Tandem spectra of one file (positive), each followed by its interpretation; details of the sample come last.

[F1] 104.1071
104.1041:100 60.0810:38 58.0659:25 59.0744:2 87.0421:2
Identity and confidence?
Neutral losses: C2H6O to 58.0659. Candidate ion formulas, none certain: C5H14NO+, score 0.79. Assuming C5H14NO+: peaks explained: 60.0810 C3H10N+, 58.0659 C3H8N+. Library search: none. It comes off at 21 s.

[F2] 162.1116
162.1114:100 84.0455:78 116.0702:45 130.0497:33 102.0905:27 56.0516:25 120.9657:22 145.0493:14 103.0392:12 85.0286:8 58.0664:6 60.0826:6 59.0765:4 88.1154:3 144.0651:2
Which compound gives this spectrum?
The ion is C7H16NO3+. It comes off at 22 s.

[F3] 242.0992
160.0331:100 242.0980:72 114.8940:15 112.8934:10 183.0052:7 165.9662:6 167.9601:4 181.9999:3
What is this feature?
The ion is C9H17NNaO5+. This ion alone may not settle the call. It comes off at 22 s.

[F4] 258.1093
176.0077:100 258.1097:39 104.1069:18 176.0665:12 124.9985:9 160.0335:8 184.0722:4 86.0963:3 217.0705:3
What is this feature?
The ion is C8H21NO6P+. It comes off at 23 s.

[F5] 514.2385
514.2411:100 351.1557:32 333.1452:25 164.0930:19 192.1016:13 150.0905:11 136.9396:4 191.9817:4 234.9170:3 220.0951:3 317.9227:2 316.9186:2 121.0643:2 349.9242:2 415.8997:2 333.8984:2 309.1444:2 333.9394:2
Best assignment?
[M+H]+ of C24H31N7O6, probably N-Acetylpuromycin, COc1ccc(CC(NC(C)=O)C(=O)NC2C(CO)OC(n3cnc4c(N(C)C)ncnc43)C2O)cc1. Class: Purine nucleosides. It comes off at 23 s.
Assigned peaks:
  514.2411 C24H32N7O6+ precursor
  220.0951 C8H10N7O+
  192.1016 C11H14NO2+ (*C(Cc1ccc(OC)cc1)NC(C)=O)
  164.0930 C7H10N5+ (*n1cnc2c(N(C)C)ncnc21)
  150.0905 C9H12NO+
  121.0643 C8H9O+ methoxybenzyl
Candidates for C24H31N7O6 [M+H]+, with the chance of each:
  74% N-Acetylpuromycin, COc1ccc(CC(NC(C)=O)C(=O)NC2C(CO)OC(n3cnc4c(N(C)C)ncnc43)C2O)cc1
  26% not listed

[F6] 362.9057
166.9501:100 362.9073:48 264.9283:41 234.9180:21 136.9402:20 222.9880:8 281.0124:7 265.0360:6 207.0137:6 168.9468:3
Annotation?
Likely inorganic or metal-containing ion. It comes off at 25 s.

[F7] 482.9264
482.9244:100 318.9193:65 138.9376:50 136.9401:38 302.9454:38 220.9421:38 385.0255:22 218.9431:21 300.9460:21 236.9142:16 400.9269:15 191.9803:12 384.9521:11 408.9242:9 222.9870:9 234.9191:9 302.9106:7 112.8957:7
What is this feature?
Likely inorganic or metal-containing ion. It comes off at 25 s.

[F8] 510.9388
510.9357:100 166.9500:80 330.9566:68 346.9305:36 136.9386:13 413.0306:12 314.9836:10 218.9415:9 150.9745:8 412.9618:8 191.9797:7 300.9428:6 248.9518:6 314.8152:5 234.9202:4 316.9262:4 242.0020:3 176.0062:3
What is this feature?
Likely inorganic or metal-containing ion. It comes off at 25 s.

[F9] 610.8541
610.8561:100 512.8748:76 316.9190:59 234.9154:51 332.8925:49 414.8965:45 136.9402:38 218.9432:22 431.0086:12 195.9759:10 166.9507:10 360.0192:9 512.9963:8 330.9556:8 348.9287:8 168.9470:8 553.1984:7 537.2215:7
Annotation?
Likely inorganic or metal-containing ion. It comes off at 26 s.

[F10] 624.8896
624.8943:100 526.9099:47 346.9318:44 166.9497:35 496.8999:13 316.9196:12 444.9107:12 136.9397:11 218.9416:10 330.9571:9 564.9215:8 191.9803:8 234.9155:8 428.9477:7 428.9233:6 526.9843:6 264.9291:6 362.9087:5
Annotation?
Likely inorganic or metal-containing ion. It comes off at 26 s.

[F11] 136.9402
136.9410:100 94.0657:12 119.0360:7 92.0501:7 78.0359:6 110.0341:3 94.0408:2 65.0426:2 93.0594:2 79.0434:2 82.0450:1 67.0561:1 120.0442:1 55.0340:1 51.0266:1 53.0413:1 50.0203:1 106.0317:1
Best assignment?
No formula scored well. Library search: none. It comes off at 26 s.

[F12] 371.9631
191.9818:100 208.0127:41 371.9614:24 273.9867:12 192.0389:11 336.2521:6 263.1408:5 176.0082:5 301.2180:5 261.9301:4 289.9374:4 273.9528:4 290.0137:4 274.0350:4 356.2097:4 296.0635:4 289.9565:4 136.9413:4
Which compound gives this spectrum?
Neutral losses: H3PO4 to 273.9867. Candidate ion formulas, none certain: C7H8N3O11P2+, score 0.10. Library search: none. It comes off at 28 s.

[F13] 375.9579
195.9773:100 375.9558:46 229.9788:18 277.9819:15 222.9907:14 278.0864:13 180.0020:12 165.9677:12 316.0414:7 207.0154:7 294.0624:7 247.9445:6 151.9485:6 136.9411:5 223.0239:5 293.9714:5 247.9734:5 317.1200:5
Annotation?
Likely inorganic or metal-containing ion. It comes off at 28 s.

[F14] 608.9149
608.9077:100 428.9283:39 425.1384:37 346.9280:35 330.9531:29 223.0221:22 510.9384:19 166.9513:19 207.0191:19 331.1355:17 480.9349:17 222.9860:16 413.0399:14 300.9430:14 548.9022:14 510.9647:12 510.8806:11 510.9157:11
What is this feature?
Likely inorganic or metal-containing ion. It comes off at 28 s.

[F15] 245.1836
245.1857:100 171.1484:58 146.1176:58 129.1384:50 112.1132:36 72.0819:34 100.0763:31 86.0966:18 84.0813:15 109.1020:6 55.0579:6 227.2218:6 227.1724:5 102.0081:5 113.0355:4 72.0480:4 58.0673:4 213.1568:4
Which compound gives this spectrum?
No formula scored well. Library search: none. It comes off at 32 s.

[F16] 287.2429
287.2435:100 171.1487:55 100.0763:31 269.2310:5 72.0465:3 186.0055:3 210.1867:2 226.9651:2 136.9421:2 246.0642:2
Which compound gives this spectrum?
Likely formula C14H30N4O2 ([M+H]+, ion C14H31N4O2+). A better scan would help confirm this. It comes off at 32 s.
Assigned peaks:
  287.2435 C14H31N4O2+ precursor
  171.1487 C9H19N2O+
  100.0763 C5H10NO+
Candidates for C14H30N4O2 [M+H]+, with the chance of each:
  42% N1,N12-Diacetylspermine, CC(=O)NCCCNCCCCNCCCNC(C)=O
  58% not listed

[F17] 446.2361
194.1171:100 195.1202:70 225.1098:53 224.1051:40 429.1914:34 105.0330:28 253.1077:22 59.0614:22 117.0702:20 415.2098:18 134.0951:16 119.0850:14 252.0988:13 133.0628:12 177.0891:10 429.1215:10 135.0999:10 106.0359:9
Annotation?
Low-mass fragments fit 119.0850 C9H11+, 117.0702 C9H9+, 59.0614 C2H7N2+. No formula scored well. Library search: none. It comes off at 35 s.

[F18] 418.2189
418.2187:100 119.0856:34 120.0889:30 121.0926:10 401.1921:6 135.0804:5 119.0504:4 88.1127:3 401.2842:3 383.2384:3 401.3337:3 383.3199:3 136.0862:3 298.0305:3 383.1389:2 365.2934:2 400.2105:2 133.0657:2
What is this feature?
Neutral losses: NH3 to 401.1921. Candidate ion formulas, none certain: C18H32N3O8+, score 0.53; C19H36N3O3S2+, score 0.23. Assuming C18H32N3O8+: main product ions: 401.1921 C18H29N2O8+, 400.2105 C18H30N3O7+, 136.0862 C7H10N3+, 135.0804 C9H11O+, 133.0657 C9H9O+, 119.0856 C9H11+, 88.1127 C5H14N+. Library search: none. It comes off at 37 s.

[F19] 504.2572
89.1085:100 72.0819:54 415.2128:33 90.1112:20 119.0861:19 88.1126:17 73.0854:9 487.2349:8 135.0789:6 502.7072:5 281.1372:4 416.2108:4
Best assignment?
Low-mass fragments fit 119.0861 C9H11+, 88.1126 C5H14N+. No formula scored well. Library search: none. It comes off at 45 s.

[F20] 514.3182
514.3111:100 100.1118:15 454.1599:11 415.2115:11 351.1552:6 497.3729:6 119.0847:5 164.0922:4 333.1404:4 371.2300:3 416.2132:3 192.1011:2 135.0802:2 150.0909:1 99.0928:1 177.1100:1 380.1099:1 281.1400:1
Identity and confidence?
Low-mass fragments fit 119.0847 C9H11+, 100.1118 C6H14N+. No formula scored well. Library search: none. It comes off at 48 s.

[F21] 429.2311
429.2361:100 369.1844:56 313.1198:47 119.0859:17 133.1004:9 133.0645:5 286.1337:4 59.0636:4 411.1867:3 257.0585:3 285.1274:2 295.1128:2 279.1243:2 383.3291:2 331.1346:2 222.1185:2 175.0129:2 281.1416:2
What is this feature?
Low-mass fragments fit 133.1004 C10H13+, 119.0859 C9H11+. No formula scored well. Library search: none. It comes off at 50 s.

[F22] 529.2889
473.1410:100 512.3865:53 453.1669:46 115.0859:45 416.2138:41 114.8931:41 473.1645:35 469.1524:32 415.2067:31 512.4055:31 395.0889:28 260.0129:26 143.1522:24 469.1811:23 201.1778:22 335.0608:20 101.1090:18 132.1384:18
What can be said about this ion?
Low-mass fragments fit 132.1384 C7H18NO+, 115.0859 C5H11N2O+. No formula scored well. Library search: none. It comes off at 51 s.

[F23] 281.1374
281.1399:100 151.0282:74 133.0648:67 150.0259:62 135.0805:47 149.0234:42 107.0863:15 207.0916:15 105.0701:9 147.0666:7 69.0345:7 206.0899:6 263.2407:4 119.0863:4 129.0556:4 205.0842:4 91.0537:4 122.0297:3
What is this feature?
Likely formula C15H20O5 ([M+H]+, ion C15H21O5+). It comes off at 52 s.
Assigned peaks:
  281.1399 C15H21O5+ precursor
  149.0234 C8H5O3+
  135.0805 C9H11O+
  133.0648 C9H9O+
  129.0556 C6H9O3+
  119.0863 C9H11+
  107.0863 C8H11+
  105.0701 C8H9+
  91.0537 C7H7+
  69.0345 C4H5O+

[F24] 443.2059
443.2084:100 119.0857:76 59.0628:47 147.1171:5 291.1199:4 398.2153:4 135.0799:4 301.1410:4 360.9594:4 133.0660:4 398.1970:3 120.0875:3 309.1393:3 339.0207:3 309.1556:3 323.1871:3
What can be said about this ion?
Low-mass fragments fit 147.1171 C11H15+, 119.0857 C9H11+. No formula scored well. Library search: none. It comes off at 54 s.

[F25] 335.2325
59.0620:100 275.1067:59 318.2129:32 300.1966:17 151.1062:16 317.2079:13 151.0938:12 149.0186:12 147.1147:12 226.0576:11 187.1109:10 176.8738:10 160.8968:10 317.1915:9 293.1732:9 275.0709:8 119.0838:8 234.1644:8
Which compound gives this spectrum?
Tentative composition C19H31N2O3+. It comes off at 54 s.

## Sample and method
Sample origin: Homo sapiens
Material: HuH-7_Lok liver cell line cells
Medium: delipidated serum DMEM
Treatment: BSA-oleate
Dose: 200 µM oleate for 24 h
Strain: HuH-7_Lok
Genotype: PNPLA3 knockdown (shRNA)
Project: Metabolomics Workbench ST000679 - GNPS - Functional genomics study on Non Alcoholic fatty liver disease (NAFLD) - part II
Keywords: Metabolomics Workbench, ST000679, MS analysis
